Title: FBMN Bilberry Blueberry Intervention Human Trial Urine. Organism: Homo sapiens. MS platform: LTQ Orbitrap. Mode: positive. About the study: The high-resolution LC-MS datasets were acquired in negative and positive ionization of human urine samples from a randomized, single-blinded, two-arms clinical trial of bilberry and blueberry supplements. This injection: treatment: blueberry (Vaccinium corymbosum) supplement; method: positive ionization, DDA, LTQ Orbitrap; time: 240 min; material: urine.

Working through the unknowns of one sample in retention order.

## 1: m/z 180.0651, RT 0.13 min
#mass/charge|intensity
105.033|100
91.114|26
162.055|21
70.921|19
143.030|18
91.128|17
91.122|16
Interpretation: C9H10NO3+; most likely C9H9NO3 as [M+H]+. No structure assigned. A better scan would help confirm this.
Fragment ions: m/z 162.055 C9H8NO2+ (loss of H2O) | m/z 105.033 C7H5O+ (loss of C2H5NO2)
Structure candidates for C9H9NO3 [M+H]+, most likely first: Hippuric acid, O=C(O)CNC(=O)c1ccccc1, p=35% | O=C(O)CNC=C1C=CC=CC1=O, p=5% | other, p=60%

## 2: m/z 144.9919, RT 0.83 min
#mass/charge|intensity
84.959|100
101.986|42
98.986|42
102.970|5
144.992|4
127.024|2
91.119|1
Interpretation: Likely inorganic or metal-containing ion.

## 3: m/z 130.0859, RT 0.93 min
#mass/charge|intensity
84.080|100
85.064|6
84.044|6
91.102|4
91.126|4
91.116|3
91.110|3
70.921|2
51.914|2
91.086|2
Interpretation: C6H12NO2+; most likely C6H11NO2 as [M+H]+. No structure assigned. A better scan would help confirm this.
Fragment ions: m/z 85.064 C5H9O+ (loss of CH3NO) | m/z 84.080 C5H10N+ (loss of CH2O2) | m/z 84.044 C4H6NO+ (loss of C2H6O)
Structure candidates for C6H11NO2 [M+H]+, most likely first: cycloleucine, NC1(C(=O)O)CCCC1, p=21% | other, p=79%

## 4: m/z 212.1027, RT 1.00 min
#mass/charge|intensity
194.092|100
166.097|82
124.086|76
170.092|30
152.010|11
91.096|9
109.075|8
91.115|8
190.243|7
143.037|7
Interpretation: Best ion formula, uncertain: C9H14N3O3+. The call may need more than this one scan.
Fragment ions: m/z 194.092 C9H12N3O2+ (loss of H2O) | m/z 170.092 C7H12N3O2+ (loss of C2H2O) | m/z 166.097 C8H12N3O+ (loss of CH2O2) | m/z 124.086 C6H10N3+ (loss of C3H4O3) | m/z 109.075 C6H9N2+
Structure candidates for C9H13N3O3 [M+H]+, most likely first: N-Acetyl-1-methyl-histidine, CC(=O)NC(Cc1cn(C)cn1)C(=O)O, p=16% | N-Acetyl-3-methylhistidine, CC(=O)NC(Cc1cncn1C)C(=O)O, p=11% | other, p=73%

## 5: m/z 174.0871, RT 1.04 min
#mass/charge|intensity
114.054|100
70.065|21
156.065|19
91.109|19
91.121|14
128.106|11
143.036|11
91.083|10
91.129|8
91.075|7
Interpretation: Best ion formula, uncertain: C6H12N3O3+.
Fragment ions: m/z 114.054 C5H8NO2+ (loss of CH4N2O) | m/z 91.075 C4H11O2+ (loss of C2HN3O) | m/z 70.065 C4H8N+
Structure candidates for C6H11N3O3 [M+H]+, most likely first: 2-oxoarginine, N=C(N)NCCCC(=O)C(=O)O, p=20% | 5-(hydrazinylmethylideneamino)-2-oxopentanoic acid, NN=CNCCCC(=O)C(=O)O, p=4% | other, p=76%

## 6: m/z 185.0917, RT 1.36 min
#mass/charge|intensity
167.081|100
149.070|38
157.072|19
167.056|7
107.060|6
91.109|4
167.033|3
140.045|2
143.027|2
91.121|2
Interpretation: Best ion formula, uncertain: C8H13N2O3+. The call may need more than this one scan.
Fragment ions: m/z 167.081 C8H11N2O2+ (loss of H2O) | m/z 149.070 C8H9N2O+ (loss of 2 H2O) | m/z 107.060 C6H7N2+ (loss of C2H6O3)
Structure candidates for C8H12N2O3 [M+H]+, most likely first: 4-pyrazin-2-ylbutane-1,2,3-triol, OCC(O)C(O)Cc1cnccn1, p=13% | 3-[3-(hydroxymethyl)pyrazin-2-yl]propane-1,2-diol, OCc1nccnc1CC(O)CO, p=13% | other, p=74%

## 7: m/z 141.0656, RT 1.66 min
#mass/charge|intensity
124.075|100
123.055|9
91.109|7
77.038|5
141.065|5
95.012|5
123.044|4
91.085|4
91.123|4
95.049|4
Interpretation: Unknown.

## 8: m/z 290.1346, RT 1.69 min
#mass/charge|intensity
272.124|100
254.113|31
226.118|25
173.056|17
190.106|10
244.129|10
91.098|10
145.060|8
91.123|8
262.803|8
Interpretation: C11H20N3O6+; most likely C11H19N3O6 as [M+H]+. No structure assigned.
Fragment ions: m/z 272.124 C11H18N3O5+ (loss of H2O) | m/z 254.113 C11H16N3O4+ (loss of 2 H2O) | m/z 244.129 C10H18N3O4+ (loss of CH2O2) | m/z 226.118 C10H16N3O3+ (loss of CH2O2 + H2O) | m/z 190.106 C8H16NO4+ | m/z 173.056 C6H9N2O4+ | m/z 145.060 C5H9N2O3+
